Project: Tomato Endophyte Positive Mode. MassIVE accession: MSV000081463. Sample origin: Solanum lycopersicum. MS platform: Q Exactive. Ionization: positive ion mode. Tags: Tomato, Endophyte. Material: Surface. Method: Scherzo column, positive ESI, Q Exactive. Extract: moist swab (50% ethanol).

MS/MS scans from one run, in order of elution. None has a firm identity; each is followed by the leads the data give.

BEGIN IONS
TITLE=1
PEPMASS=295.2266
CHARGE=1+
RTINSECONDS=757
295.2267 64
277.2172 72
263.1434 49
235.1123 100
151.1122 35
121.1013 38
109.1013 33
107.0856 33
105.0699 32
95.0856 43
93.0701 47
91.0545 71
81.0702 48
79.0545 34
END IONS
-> The ion is C18H31O3+. Estimated probability 0.99.
Peak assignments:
- 79.0545 C6H7+
- 81.0702 C6H9+
- 91.0545 C7H7+
- 93.0701 C7H9+
- 95.0856 C7H11+
- 105.0699 C8H9+
- 107.0856 C8H11+
- 109.1013 C8H13+
- 121.1013 C9H13+
- 151.1122 C10H15O+
- 277.2172 C18H29O2+ (loss of H2O)
- 295.2267 precursor

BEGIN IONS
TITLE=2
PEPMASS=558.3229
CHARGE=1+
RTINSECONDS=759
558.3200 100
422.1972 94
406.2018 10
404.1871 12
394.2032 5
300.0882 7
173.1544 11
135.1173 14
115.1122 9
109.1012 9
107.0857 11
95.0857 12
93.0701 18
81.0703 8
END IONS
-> Tentative formulas, best first: C35H44NO5+ (97% of fragment height). If C35H44NO5+: peaks explained: 422.1972 C25H28NO5+, 406.2018 C25H28NO4+, 404.1871 C25H26NO4+, 394.2032 C24H28NO4+, 300.0882 C16H14NO5+, 173.1544 C10H21O2+, 135.1173 C10H15+, 115.1122 C7H15O+, 109.1012 C8H13+, 107.0857 C8H11+, 95.0857 C7H11+, 93.0701 C7H9+, 81.0703 C6H9+.

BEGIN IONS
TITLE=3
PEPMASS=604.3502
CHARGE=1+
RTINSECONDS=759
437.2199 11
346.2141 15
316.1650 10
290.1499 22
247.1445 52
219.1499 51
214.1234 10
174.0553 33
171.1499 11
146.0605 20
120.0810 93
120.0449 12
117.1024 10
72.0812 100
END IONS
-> Tentatively Nidulanin A, C=CC(C)(C)Nc1ccccc1C(=O)CC1NC(=O)C(C(C)C)NC(=O)C(C(C)C)NC(=O)C(Cc2ccccc2)NC1=O or a related isomer (C34H45N5O5, [M+H]+). Likely class: Carboxylic acids and derivatives. Estimated probability 0.61.
Peak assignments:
- 72.0812 C4H10N+
- 117.1024 C5H13N2O+
- 120.0449 C7H6NO+
- 120.0810 C8H10N+
- 146.0605 C9H8NO+
- 171.1499 C9H19N2O+
- 174.0553 C10H8NO2+
- 214.1234 C14H16NO+
- 219.1499 C13H19N2O+
- 247.1445 C14H19N2O2+
- 290.1499 C15H20N3O3+
- 316.1650 C17H22N3O3+
- 346.2141 C19H28N3O3+
- 437.2199 C24H29N4O4+
Ranked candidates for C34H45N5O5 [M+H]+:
- Nidulanin A, C=CC(C)(C)Nc1ccccc1C(=O)CC1NC(=O)C(C(C)C)NC(=O)C(C(C)C)NC(=O)C(Cc2ccccc2)NC1=O, p=0.61
- C=CC(C)(C)Nc1ccccc1C(=O)CC1NC(=O)C(Cc2ccccc2)NC(=O)C(C(C)C)NC(=O)C(C(C)C)NC1=O, p=0.04
- none of these, p=0.35

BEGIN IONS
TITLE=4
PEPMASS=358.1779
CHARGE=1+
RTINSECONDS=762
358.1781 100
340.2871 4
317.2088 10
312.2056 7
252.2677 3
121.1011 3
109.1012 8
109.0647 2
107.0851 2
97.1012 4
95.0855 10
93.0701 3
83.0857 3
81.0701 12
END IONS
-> Tentatively CC=CC1Oc2c(-c3ccccc3)c[nH]c(=O)c2C2C(C)CCCC12 (C22H25NO2, [M+Na]+). This ion alone may not settle the call. Estimated probability 0.53.
Peak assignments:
- 81.0701 C6H9+
- 83.0857 C6H11+
- 93.0701 C7H9+
- 95.0855 C7H11+
- 97.1012 C7H13+
- 107.0851 C8H11+
- 109.0647 C7H9O+
- 109.1012 C8H13+
- 121.1011 C9H13+
- 358.1781 precursor

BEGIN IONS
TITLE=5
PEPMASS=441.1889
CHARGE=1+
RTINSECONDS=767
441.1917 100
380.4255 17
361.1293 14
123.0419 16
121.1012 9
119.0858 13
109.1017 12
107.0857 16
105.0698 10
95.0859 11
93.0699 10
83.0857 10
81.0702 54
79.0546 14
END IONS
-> Fragments with one fitting formula: 121.1012 C9H13+, 119.0858 C9H11+, 109.1017 C8H13+, 107.0857 C8H11+, 105.0698 C8H9+, 95.0859 C7H11+, 93.0699 C7H9+, 83.0857 C6H11+, 81.0702 C6H9+, 79.0546 C6H7+.

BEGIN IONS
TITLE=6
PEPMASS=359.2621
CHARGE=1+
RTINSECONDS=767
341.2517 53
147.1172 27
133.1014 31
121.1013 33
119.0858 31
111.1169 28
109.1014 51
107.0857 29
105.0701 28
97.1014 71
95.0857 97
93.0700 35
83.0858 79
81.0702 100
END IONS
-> Tentative formulas, best first: C20H39O3S+ (100% of fragment height). If C20H39O3S+: main product ions: 341.2517 C20H37O2S+, 147.1172 C11H15+, 133.1014 C10H13+, 121.1013 C9H13+, 119.0858 C9H11+, 111.1169 C8H15+, 109.1014 C8H13+, 107.0857 C8H11+, 105.0701 C8H9+, 97.1014 C7H13+, 95.0857 C7H11+, 93.0700 C7H9+, 83.0858 C6H11+, 81.0702 C6H9+. Neutral losses: H2O to 341.2517.

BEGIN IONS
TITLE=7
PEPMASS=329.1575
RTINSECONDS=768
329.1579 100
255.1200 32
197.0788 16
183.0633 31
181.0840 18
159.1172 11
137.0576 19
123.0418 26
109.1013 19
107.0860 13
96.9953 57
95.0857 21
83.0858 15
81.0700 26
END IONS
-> Tentative composition C14H26NaO7+. This ion alone may not settle the call. Estimated probability 0.70.
Peak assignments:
- 81.0700 C6H9+
- 83.0858 C6H11+
- 95.0857 C7H11+
- 107.0860 C8H11+
- 109.1013 C8H13+
- 123.0418 C5H8NaO2+
- 137.0576 C6H10NaO2+
- 159.1172 C12H15+
- 181.0840 C8H14NaO3+
- 183.0633 C7H12NaO4+
- 197.0788 C8H14NaO4+
- 255.1200 C11H20NaO5+ (loss of C3H6O2)
- 329.1579 precursor

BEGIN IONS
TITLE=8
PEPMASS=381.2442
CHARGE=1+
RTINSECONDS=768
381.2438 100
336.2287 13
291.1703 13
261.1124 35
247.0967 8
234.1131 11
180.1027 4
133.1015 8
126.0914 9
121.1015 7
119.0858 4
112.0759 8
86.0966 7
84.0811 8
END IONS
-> Fragments with one fitting formula: 133.1015 C10H13+, 121.1015 C9H13+, 119.0858 C9H11+, 86.0966 C5H12N+, 84.0811 C5H10N+. Commonly read as 86.0966 (leucine or isoleucine immonium), 84.0811 (lysine or pipecolate immonium), though other structures fit.

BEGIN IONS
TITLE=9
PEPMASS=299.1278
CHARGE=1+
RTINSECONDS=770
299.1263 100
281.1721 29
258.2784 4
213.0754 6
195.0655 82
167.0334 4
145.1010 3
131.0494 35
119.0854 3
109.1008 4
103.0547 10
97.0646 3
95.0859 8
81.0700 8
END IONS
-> Fragments with one fitting formula: 103.0547 C8H7+, 95.0859 C7H11+, 81.0700 C6H9+.

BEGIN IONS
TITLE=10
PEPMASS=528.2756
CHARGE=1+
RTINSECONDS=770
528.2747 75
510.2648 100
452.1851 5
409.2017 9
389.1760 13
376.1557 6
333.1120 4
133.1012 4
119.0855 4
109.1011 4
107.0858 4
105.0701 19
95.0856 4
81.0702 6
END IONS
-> Tentative formulas, best first: C33H38NO5+ (96% of fragment height). If C33H38NO5+: fragment formulas: 510.2648 C33H36NO4+, 409.2017 C25H29O5+, 389.1760 C25H25O4+, 376.1557 C23H22NO4+, 333.1120 C21H17O4+, 133.1012 C10H13+, 109.1011 C8H13+, 105.0701 C8H9+, 95.0856 C7H11+, 81.0702 C6H9+. Neutral losses: H2O to 510.2648.

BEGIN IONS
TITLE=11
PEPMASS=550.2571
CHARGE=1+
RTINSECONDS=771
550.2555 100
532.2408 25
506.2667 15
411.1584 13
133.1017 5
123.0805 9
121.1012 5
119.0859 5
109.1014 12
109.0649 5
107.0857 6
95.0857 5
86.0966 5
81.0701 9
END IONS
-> Neutral losses: CO2 to 506.2667. Fragments with one fitting formula: 133.1017 C10H13+, 121.1012 C9H13+, 119.0859 C9H11+, 109.1014 C8H13+, 107.0857 C8H11+, 95.0857 C7H11+, 86.0966 C5H12N+, 81.0701 C6H9+. Commonly read as 86.0966 (leucine or isoleucine immonium), though other structures fit.

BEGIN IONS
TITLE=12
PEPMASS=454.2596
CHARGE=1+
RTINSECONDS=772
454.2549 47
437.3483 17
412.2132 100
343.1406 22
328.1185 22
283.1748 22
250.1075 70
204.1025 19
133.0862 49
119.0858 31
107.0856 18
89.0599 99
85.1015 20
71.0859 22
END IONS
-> Neutral losses: C3H6 to 412.2132. Fragments with one fitting formula: 119.0858 C9H11+, 107.0856 C8H11+, 89.0599 C4H9O2+, 85.1015 C6H13+, 71.0859 C5H11+. Commonly read as 89.0599 (polyethylene glycol unit), though other structures fit.

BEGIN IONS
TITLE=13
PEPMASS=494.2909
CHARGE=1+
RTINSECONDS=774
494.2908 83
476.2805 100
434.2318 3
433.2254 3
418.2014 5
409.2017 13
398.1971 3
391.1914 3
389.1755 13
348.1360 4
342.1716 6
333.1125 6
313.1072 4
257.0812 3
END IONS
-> Tentative composition C30H40NO5+. Estimated probability 0.50.
Peak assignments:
- 313.1072 C18H17O5+
- 342.1716 C20H24NO4+
- 409.2017 C25H29O5+ (loss of C5H11N)
- 476.2805 C30H38NO4+ (loss of H2O)
- 494.2908 precursor

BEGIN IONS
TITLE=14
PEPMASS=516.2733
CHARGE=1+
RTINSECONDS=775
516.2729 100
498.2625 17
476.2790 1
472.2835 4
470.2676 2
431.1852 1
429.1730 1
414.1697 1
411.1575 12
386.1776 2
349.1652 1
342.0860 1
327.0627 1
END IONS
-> Neutral losses: H2O to 498.2625, CO2 to 472.2835, CH2O2 to 470.2676.

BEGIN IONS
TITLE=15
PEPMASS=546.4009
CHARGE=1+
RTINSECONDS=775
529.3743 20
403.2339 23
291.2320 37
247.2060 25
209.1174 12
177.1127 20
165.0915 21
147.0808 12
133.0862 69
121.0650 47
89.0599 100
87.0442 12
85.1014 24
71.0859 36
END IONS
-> Tentatively CCCCCCCCCc1ccc(OCCOCCOCCOCCOCCOCCOCCO)cc1 or a related isomer (C29H52O8, [M+NH4]+). Likely class: Benzene and substituted derivatives. Estimated probability 0.52.
Peak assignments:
- 71.0859 C5H11+
- 85.1014 C6H13+
- 87.0442 C4H7O2+
- 121.0650 C8H9O+
- 147.0808 C10H11O+
- 165.0915 C10H13O2+
- 209.1174 C12H17O3+
- 247.2060 C17H27O+
- 291.2320 C19H31O2+
- 403.2339 C20H35O8+
- 529.3743 C29H53O8+ (loss of NH3)
Ranked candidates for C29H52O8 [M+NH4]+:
- CCCCCCCCCc1ccc(OCCOCCOCCOCCOCCOCCOCCO)cc1, p=0.22
- CCCCCCC(C)(C)c1ccc(OCCOCCOCCOCCOCCOCCOCCO)cc1, p=0.18
- none of these, p=0.60

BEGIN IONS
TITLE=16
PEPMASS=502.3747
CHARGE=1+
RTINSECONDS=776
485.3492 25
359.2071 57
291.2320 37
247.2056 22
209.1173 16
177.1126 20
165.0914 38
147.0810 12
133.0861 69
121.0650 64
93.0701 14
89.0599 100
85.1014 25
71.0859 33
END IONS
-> Tentatively CCCCCCCCCc1ccc(OCCOCCOCCOCCOCCOCCO)cc1 or a related isomer (C27H48O7, [M+NH4]+). Likely class: Benzene and substituted derivatives. Estimated probability 0.51.
Peak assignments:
- 71.0859 C5H11+
- 85.1014 C6H13+
- 93.0701 C7H9+
- 121.0650 C8H9O+
- 147.0810 C10H11O+
- 165.0914 C10H13O2+
- 209.1173 C12H17O3+
- 247.2056 C17H27O+
- 359.2071 C18H31O7+
- 485.3492 C27H49O7+ (loss of NH3)
Ranked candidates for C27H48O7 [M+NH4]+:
- CCCCCCC(C)(C)c1ccc(OCCOCCOCCOCCOCCOCCO)cc1, p=0.21
- CCCCCCCCCc1ccc(OCCOCCOCCOCCOCCOCCO)cc1, p=0.14
- none of these, p=0.65

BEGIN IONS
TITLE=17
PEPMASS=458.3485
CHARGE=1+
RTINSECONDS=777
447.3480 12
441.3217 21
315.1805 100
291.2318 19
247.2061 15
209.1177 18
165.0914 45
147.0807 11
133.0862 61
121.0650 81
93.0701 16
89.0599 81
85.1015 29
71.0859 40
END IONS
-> Tentatively CCCCCCCCCc1ccc(OCCOCCOCCOCCOCCO)cc1 or a related isomer (C25H44O6, [M+NH4]+). Likely class: Benzene and substituted derivatives. Estimated probability 0.51.
Peak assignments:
- 71.0859 C5H11+
- 85.1015 C6H13+
- 93.0701 C7H9+
- 121.0650 C8H9O+
- 147.0807 C10H11O+
- 165.0914 C10H13O2+
- 209.1177 C12H17O3+
- 247.2061 C17H27O+
- 315.1805 C16H27O6+
- 441.3217 C25H45O6+ (loss of NH3)
Ranked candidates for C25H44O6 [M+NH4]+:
- CCCCCCC(C)(C)c1ccc(OCCOCCOCCOCCOCCO)cc1, p=0.28
- CCCCCCCCCc1ccc(OCCOCCOCCOCCOCCO)cc1, p=0.14
- none of these, p=0.58

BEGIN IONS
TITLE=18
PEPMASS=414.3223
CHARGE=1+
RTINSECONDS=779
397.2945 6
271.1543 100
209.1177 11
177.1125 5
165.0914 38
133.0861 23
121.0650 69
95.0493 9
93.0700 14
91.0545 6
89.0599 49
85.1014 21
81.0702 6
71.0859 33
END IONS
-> C23H44NO5+; most likely C23H40O5 as [M+NH4]+. No structure assigned. Estimated probability 0.98.
Peak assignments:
- 71.0859 C5H11+
- 81.0702 C6H9+
- 85.1014 C6H13+
- 91.0545 C7H7+
- 93.0700 C7H9+
- 95.0493 C6H7O+
- 121.0650 C8H9O+
- 165.0914 C10H13O2+
- 209.1177 C12H17O3+
- 271.1543 C14H23O5+
- 397.2945 C23H41O5+ (loss of NH3)
Ranked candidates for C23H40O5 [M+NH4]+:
- CCCCCCC(C)(C)c1ccc(OCCOCCOCCOCCO)cc1, p=0.30
- none of these, p=0.70

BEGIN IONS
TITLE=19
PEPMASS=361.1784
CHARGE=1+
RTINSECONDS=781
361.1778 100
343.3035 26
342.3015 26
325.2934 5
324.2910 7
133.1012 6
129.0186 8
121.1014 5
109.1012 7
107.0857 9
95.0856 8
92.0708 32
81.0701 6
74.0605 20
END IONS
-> Fragments with one fitting formula: 133.1012 C10H13+, 121.1014 C9H13+, 109.1012 C8H13+, 107.0857 C8H11+, 95.0856 C7H11+, 92.0708 C3H10NO2+, 81.0701 C6H9+, 74.0605 C3H8NO+.

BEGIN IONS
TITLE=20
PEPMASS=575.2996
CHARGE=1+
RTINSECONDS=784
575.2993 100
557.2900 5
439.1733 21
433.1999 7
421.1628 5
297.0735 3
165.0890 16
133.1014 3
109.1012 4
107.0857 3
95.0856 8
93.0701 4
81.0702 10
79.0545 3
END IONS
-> Tentative composition C33H44NaO7+. Estimated probability 0.50.
Peak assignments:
- 79.0545 C6H7+
- 81.0702 C6H9+
- 93.0701 C7H9+
- 95.0856 C7H11+
- 107.0857 C8H11+
- 109.1012 C8H13+
- 133.1014 C10H13+
- 165.0890 C8H14NaO2+
- 297.0735 C15H14NaO5+
- 421.1628 C23H26NaO6+
- 557.2900 C33H42NaO6+ (loss of H2O)
- 575.2993 precursor

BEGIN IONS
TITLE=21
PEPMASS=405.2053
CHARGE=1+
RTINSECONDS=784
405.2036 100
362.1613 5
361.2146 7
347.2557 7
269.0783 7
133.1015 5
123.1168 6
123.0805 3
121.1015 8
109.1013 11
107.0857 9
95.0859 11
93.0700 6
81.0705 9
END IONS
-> Tentative composition C24H30NaO4+. This ion alone may not settle the call. Estimated probability 0.80.
Peak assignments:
- 81.0705 C6H9+
- 93.0700 C7H9+
- 95.0859 C7H11+
- 107.0857 C8H11+
- 109.1013 C8H13+
- 121.1015 C9H13+
- 123.0805 C8H11O+
- 123.1168 C9H15+
- 133.1015 C10H13+
- 269.0783 C14H14NaO4+
- 361.2146 C23H30NaO2+ (loss of CO2)
- 405.2036 precursor

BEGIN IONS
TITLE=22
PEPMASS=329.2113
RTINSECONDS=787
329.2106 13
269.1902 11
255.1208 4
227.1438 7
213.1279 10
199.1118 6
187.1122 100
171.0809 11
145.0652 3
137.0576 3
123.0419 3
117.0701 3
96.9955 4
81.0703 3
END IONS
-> Tentatively methyl 7-oxodehydroabietate, COC(=O)C1(C)CCCC2(C)c3ccc(C(C)C)cc3C(=O)CC12 or a related isomer (C21H28O3, [M+H]+). Likely class: Prenol lipids. Estimated probability 0.51.
Peak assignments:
- 171.0809 C12H11O+
- 187.1122 C13H15O+
- 199.1118 C14H15O+
- 213.1279 C15H17O+
- 227.1438 C16H19O+
- 269.1902 C19H25O+ (loss of C2H4O2)
- 329.2106 precursor
Ranked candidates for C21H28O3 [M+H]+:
- methyl 7-oxodehydroabietate, COC(=O)C1(C)CCCC2(C)c3ccc(C(C)C)cc3C(=O)CC12, p=0.33
- COC(=O)C1(C)CCCC2(C)c3cc(O)c(C(C)C)cc3C=CC12, p=0.08
- C=C(C)c1cc(O)cc2c1CCC1C(C)(C(=O)OC)CCCC21C, p=0.05
- Cc1c(C(C)C)ccc2c1C(=O)CC1C(C)(C(=O)O)CCCC21C, p=0.04
- none of these, p=0.50

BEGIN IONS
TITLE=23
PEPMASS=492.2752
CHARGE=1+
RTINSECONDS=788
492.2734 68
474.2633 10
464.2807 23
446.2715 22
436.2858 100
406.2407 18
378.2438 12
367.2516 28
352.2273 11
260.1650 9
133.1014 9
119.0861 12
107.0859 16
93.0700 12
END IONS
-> Tentative composition C30H38NO5+. Estimated probability 0.54.
Peak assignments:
- 93.0700 C7H9+
- 107.0859 C8H11+
- 119.0861 C9H11+
- 133.1014 C10H13+
- 260.1650 C16H22NO2+
- 352.2273 C23H30NO2+
- 367.2516 C24H33NO2+•
- 378.2438 C25H32NO2+
- 406.2407 C26H32NO3+ (loss of C4H6O2)
- 436.2858 C28H38NO3+ (loss of C2O2)
- 446.2715 C29H36NO3+ (loss of CH2O2)
- 464.2807 C29H38NO4+ (loss of CO)
- 474.2633 C30H36NO4+ (loss of H2O)
- 492.2734 precursor

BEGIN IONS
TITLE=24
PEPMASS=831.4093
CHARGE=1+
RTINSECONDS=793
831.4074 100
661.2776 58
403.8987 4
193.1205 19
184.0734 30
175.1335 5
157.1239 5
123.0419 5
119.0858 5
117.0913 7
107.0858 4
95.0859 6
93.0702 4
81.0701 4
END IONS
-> Fragments with one fitting formula: 119.0858 C9H11+, 107.0858 C8H11+, 95.0859 C7H11+, 93.0702 C7H9+, 81.0701 C6H9+.

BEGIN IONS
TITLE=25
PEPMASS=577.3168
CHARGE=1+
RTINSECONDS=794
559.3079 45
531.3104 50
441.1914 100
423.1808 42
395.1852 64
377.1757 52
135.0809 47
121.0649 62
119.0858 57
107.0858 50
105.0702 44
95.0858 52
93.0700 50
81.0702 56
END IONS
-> Tentative composition C35H45O7+. Estimated probability 0.80.
Peak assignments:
- 81.0702 C6H9+
- 93.0700 C7H9+
- 95.0858 C7H11+
- 105.0702 C8H9+
- 107.0858 C8H11+
- 119.0858 C9H11+
- 121.0649 C8H9O+
- 135.0809 C9H11O+
- 377.1757 C24H25O4+
- 395.1852 C24H27O5+
- 423.1808 C25H27O6+
- 441.1914 C25H29O7+
- 531.3104 C34H43O5+ (loss of CH2O2)
- 559.3079 C35H43O6+ (loss of H2O)

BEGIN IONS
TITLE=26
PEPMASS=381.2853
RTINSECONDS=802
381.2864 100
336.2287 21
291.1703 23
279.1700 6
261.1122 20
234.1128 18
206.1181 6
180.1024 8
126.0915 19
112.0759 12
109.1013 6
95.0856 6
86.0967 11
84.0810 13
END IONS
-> Neutral losses: C2H7N to 336.2287. Fragments with one fitting formula: 109.1013 C8H13+, 95.0856 C7H11+, 86.0967 C5H12N+, 84.0810 C5H10N+. Commonly read as 86.0967 (leucine or isoleucine immonium), 84.0810 (lysine or pipecolate immonium), though other structures fit.

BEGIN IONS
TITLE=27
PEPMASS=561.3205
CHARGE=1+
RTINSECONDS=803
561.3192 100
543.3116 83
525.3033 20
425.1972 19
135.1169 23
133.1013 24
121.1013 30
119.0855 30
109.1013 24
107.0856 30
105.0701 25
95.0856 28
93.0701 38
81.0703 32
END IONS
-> Tentative composition C35H45O6+. Estimated probability 0.50.
Peak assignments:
- 81.0703 C6H9+
- 93.0701 C7H9+
- 95.0856 C7H11+
- 105.0701 C8H9+
- 107.0856 C8H11+
- 109.1013 C8H13+
- 119.0855 C9H11+
- 121.1013 C9H13+
- 133.1013 C10H13+
- 135.1169 C10H15+
- 425.1972 C25H29O6+
- 525.3033 C35H41O4+ (loss of 2 H2O)
- 543.3116 C35H43O5+ (loss of H2O)
- 561.3192 precursor

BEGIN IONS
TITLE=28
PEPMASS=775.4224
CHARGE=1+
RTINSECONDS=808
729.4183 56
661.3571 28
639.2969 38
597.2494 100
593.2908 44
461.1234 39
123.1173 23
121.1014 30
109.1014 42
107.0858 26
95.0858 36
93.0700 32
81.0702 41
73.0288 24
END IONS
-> Neutral losses: CH2O2 to 729.4183. Fragments with one fitting formula: 123.1173 C9H15+, 121.1014 C9H13+, 109.1014 C8H13+, 107.0858 C8H11+, 95.0858 C7H11+, 93.0700 C7H9+, 81.0702 C6H9+, 73.0288 C3H5O2+.

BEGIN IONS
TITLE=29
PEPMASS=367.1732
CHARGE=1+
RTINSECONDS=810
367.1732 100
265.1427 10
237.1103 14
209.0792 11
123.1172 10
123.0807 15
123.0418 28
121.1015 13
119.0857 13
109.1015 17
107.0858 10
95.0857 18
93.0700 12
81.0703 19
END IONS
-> Tentative composition C17H28NaO7+. This scan alone may not settle the call. Estimated probability 0.75.
Peak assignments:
- 81.0703 C6H9+
- 93.0700 C7H9+
- 95.0857 C7H11+
- 107.0858 C8H11+
- 109.1015 C8H13+
- 119.0857 C9H11+
- 121.1015 C9H13+
- 123.0418 C5H8NaO2+
- 123.0807 C8H11O+
- 123.1172 C9H15+
- 209.0792 C9H14NaO4+
- 237.1103 C11H18NaO4+
- 367.1732 precursor
